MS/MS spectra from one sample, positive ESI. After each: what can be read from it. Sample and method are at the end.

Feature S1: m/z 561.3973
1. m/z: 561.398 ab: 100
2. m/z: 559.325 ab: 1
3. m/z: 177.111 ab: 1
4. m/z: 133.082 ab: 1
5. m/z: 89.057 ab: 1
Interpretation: Tentative composition C28H58NaO9+. A better scan would help confirm this. RT 284 s.

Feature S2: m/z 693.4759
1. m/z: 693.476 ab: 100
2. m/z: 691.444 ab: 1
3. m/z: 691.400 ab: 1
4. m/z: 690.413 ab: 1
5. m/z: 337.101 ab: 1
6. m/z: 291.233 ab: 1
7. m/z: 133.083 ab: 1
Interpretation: Tentative composition C34H70NaO12+. A better scan would help confirm this. RT 281 s.

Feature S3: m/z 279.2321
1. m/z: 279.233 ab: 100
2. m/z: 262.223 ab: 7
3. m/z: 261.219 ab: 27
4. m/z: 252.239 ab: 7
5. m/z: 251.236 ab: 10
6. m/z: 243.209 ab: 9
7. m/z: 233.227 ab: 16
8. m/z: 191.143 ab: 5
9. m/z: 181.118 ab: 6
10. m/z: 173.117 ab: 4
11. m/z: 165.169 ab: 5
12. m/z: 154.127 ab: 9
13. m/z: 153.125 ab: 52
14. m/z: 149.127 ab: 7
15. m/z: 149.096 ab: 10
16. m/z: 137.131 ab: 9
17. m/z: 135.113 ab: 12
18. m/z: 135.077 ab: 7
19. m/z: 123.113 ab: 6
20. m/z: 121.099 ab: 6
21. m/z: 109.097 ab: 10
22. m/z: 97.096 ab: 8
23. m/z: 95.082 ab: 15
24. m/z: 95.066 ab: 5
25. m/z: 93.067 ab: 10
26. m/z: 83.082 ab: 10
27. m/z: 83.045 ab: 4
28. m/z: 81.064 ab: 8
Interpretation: Ion formula C18H31O2+; adduct and structure open. A better scan would help confirm this. Estimated probability 0.98. RT 285 s.
Fragment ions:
  137.131: C10H17+
  149.096: C10H13O+
  153.125: C10H17O+
  191.143: C13H19O+ loss of C5H12O
  233.227: C17H29+ loss of CH2O2
  243.209: C18H27+ loss of 2 H2O
  251.236: C17H31O+ loss of CO
  261.219: C18H29O+ loss of H2O
  279.233: C18H31O2+ precursor

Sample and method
Species: Homo sapiens
Acquired on: maXis
Study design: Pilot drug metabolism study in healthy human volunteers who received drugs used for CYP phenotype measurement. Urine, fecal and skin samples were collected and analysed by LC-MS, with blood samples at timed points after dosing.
Clinical group: healthy
Material: skin
Dataset: DrugMetabolism
